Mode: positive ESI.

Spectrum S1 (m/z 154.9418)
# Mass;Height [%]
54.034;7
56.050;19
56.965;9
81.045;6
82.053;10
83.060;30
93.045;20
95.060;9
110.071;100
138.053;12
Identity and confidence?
No confident formula. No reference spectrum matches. tR 68 s.

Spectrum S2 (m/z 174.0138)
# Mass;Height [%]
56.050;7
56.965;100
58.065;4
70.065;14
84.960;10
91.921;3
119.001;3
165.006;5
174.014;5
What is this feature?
Likely inorganic or metal-containing ion. Confidence 0.80. tR 83 s.

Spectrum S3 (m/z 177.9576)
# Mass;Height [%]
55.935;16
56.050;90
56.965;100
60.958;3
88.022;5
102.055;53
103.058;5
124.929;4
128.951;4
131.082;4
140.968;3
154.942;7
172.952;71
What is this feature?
Likely inorganic or metal-containing ion. This scan alone may not settle the call. Confidence 0.78. tR 93 s.

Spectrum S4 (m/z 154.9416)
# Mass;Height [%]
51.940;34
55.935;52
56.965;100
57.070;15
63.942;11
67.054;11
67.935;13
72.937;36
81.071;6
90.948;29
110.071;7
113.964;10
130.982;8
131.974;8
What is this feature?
Likely inorganic or metal-containing ion. Confidence 0.80. tR 96 s.

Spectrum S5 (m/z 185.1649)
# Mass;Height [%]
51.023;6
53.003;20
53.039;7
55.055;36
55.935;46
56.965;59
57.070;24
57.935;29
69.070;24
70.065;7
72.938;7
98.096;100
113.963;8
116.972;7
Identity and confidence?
Ion formula probably C10H21N2O+. Confidence 0.89. tR 138 s.
Fragment ions: 98.096 C6H12N+; 70.065 C4H8N+; 69.070 C5H9+; 57.070 C4H9+; 55.055 C4H7+; 53.039 C4H5+; 53.003 C3HO+; 51.023 C4H3+

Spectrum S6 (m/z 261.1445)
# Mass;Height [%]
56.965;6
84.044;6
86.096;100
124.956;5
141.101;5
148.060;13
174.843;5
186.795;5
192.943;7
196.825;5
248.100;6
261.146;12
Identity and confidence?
[M+H]+ of C11H20N2O5; probably Leu-Glu, CC(C)CC(N)C(=O)NC(CCC(=O)O)C(=O)O or a near isomer. Confidence 0.85. tR 141 s.
Fragment ions: 261.146 C11H21N2O5+ (precursor); 148.060 C5H10NO4+; 141.101 C7H13N2O+; 86.096 C5H12N+; 84.044 C4H6NO+
Possible structures for C11H20N2O5 [M+H]+ (probability): Leu-Glu, CC(C)CC(N)C(=O)NC(CCC(=O)O)C(=O)O: 0.85; none of these: 0.15

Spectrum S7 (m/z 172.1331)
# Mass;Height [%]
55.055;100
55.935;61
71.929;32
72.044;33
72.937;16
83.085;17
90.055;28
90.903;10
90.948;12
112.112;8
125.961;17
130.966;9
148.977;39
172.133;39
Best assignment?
The ion is C9H18NO2+. tR 228 s.

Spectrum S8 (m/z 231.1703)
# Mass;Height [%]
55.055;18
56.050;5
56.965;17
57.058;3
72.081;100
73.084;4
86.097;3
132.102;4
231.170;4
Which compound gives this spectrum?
Tentatively Valylleucine, CC(C)CC(NC(=O)C(N)C(C)C)C(=O)O or a related isomer (C11H22N2O3, [M+H]+). Confidence 0.58. tR 283 s.
Fragment ions: 231.170 C11H23N2O3+ (precursor); 72.081 C4H10N+; 56.050 C3H6N+; 55.055 C4H7+
Possible structures for C11H22N2O3 [M+H]+ (probability): Valylleucine, CC(C)CC(NC(=O)C(N)C(C)C)C(=O)O: 0.58; ValylIsoleucine, CCC(C)C(NC(=O)C(N)C(C)C)C(=O)O: 0.04; none of these: 0.38

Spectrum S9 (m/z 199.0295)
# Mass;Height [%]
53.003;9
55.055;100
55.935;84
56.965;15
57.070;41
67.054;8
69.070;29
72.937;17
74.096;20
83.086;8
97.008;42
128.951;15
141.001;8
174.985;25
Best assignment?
No confident formula. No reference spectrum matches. tR 293 s.

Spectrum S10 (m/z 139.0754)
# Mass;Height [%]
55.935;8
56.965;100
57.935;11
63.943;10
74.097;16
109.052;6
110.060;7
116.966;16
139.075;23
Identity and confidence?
Small ions: 110.060 C6H8NO+, 74.097 C4H12N+. No confident formula. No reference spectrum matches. tR 386 s.

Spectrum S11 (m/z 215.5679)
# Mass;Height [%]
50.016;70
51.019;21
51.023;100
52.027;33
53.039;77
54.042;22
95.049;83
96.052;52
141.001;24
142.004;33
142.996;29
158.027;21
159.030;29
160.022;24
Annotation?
No confident formula. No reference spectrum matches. tR 448 s.

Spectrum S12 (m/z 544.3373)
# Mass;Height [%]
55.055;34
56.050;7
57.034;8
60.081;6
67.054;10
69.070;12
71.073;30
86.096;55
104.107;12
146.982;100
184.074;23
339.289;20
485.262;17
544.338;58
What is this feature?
Likely the lipid LPC 18:1 (C26H52NO7P, [M+Na]+). Confidence 0.87. tR 880 s.
Fragment ions: 544.338 C26H52NNaO7P+ (precursor); 485.262 C23H43NaO7P+; 146.982 C2H5NaO4P+; 104.107 C5H14NO+; 86.096 C5H12N+; 69.070 C5H9+; 67.054 C5H7+; 60.081 C3H10N+; 57.034 C3H5O+; 56.050 C3H6N+; 55.055 C4H7+

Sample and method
Sample origin: Homo sapiens
Mass spectrometer: Q Exactive
Run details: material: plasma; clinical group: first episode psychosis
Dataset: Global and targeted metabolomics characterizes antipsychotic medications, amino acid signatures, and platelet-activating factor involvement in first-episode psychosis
